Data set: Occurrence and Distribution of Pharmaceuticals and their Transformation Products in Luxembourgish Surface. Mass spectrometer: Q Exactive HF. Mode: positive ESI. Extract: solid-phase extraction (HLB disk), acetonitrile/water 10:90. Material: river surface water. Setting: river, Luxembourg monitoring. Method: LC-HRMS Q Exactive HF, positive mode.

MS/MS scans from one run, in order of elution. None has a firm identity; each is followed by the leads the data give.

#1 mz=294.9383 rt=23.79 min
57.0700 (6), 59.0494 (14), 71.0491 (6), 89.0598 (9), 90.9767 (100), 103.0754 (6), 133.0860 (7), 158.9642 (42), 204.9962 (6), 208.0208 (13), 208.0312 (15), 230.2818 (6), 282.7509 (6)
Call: Reads as inorganic or metal-containing ion.

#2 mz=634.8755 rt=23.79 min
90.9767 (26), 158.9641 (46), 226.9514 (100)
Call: Reads as inorganic or metal-containing ion.

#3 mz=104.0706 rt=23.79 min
54.9694 (6), 56.0497 (100, C3H6N+ (loss of CH4O2)), 57.0336 (9, C3H5O+ (loss of CH5NO)), 58.0653 (14, C3H8N+ (loss of CH2O2)), 58.9223 (6), 60.0809 (37, C3H10N+ (loss of CO2)), 72.0443 (13, C3H6NO+ (loss of CH4O)), 74.0600 (9, C3H8NO+ (loss of CH2O)), 81.0089 (5), 104.0705 (24, C4H10NO2+ precursor)
Call: Ion C4H10NO2+, likely [M+H]+ of C4H9NO2; structure open.

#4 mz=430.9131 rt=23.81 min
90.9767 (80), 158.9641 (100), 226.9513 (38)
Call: Probably not a sample metabolite as such: salt cluster ion, C6H6O12Na7+.

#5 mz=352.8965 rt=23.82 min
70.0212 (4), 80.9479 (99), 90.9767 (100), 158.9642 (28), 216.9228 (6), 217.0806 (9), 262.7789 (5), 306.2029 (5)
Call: Reads as inorganic or metal-containing ion.

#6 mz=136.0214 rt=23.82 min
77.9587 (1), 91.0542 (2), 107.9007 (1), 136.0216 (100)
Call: Best ion formula, uncertain: C7H6NS+.

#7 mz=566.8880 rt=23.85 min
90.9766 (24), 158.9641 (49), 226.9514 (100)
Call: Reads as inorganic or metal-containing ion.

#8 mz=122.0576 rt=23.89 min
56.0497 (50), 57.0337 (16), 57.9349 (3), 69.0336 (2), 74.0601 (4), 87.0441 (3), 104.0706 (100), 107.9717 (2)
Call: Best ion formula, uncertain: C7H8NO+.

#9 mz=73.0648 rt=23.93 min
50.7919 (2), 53.0024 (2), 53.0388 (3), 55.0545 (83, C4H7+ (loss of H2O)), 56.0496 (5), 58.0414 (2), 61.8895 (2), 73.0648 (100, C4H9O+ precursor)
Call: Ion C4H9O+, likely [M+H]+ of C4H8O; structure open.
Ranked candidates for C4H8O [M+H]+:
- Tetrahydrofuran, C1CCOC1, p=0.18
- Butanone, CCC(C)=O, p=0.08
- 2-methylpropanal, CC(C)C=O, p=0.06
- Cyclobutanol, OC1CCC1, p=0.03
- other, p=0.65

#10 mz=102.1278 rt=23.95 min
58.0653 (7, C3H8N+ (loss of C3H8)), 60.0445 (1), 72.0808 (2, C4H10N+ (loss of C2H6)), 74.0601 (3), 74.0965 (12, C4H12N+ (loss of C2H4)), 85.0284 (1), 102.1278 (100, C6H16N+ precursor)
Call: [M+H]+ of C6H15N, probably Triethylamine, CCN(CC)CC.
Ranked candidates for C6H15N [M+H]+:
- Triethylamine, CCN(CC)CC, p=0.76
- other, p=0.24

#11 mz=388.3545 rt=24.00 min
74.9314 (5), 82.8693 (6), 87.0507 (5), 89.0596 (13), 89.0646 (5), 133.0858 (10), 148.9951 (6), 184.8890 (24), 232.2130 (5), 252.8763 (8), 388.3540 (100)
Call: By mass alone: 133.0858 C6H13O3+, 89.0596 C4H9O2+. No confident formula. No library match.

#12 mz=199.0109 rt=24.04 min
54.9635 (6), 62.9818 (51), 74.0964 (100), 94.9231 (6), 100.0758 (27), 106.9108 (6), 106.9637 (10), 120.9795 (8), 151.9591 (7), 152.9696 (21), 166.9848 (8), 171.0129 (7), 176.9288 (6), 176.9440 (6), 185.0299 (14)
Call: Reads as inorganic or metal-containing ion.

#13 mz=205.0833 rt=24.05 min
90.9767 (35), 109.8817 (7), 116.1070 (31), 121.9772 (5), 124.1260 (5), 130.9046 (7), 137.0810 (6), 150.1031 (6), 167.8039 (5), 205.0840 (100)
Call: By mass alone: 137.0810 C5H13O4+, 116.1070 C6H14NO+. No confident formula. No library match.

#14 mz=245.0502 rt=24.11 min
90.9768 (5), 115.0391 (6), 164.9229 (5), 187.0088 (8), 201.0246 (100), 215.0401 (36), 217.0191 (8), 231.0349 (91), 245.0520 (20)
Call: Neutral losses: CH2O to 215.0401. Tentative formulas, best first: C10H14ClN2OS+ 0.08. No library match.

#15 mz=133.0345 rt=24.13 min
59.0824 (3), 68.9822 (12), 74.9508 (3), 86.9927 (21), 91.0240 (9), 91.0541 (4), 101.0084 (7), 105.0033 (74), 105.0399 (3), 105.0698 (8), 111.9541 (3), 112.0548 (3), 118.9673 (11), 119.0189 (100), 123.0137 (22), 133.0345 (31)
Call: Probably not a sample metabolite as such: magnesium adduct ion, MgC3H9O4+.

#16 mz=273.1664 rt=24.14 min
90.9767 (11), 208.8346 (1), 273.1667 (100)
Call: Reads as inorganic or metal-containing ion. A better scan would help confirm this.

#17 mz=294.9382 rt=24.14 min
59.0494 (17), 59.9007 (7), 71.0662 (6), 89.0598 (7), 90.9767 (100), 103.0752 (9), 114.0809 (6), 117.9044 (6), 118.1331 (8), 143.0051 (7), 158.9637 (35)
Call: Reads as inorganic or metal-containing ion.

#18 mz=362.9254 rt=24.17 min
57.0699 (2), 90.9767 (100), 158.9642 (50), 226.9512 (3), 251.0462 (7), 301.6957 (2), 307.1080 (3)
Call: Probably not a sample metabolite as such: salt cluster ion, C5H5O10Na6+.

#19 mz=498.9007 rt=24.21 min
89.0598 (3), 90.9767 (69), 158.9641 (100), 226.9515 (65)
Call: Probably not a sample metabolite as such: salt cluster ion, C7H3O10F6Na6+.

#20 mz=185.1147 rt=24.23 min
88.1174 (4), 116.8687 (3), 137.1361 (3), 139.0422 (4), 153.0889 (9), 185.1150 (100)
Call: Best ion formula, uncertain: C8H18NaO3+.

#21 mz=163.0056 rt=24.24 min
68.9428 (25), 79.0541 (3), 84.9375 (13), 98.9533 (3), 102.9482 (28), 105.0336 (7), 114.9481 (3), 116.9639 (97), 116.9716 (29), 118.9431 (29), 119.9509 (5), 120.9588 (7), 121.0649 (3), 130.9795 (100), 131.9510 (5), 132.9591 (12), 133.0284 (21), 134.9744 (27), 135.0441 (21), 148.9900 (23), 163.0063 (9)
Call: Reads as inorganic or metal-containing ion.

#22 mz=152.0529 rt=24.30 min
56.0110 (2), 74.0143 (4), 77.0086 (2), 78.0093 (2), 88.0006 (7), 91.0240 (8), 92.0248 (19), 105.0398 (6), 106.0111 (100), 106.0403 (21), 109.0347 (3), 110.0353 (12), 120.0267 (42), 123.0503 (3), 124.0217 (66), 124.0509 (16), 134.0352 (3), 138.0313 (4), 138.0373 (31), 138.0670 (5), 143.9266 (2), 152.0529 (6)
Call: Probably not a sample metabolite as such: magnesium adduct ion, MgC3H12O5+.
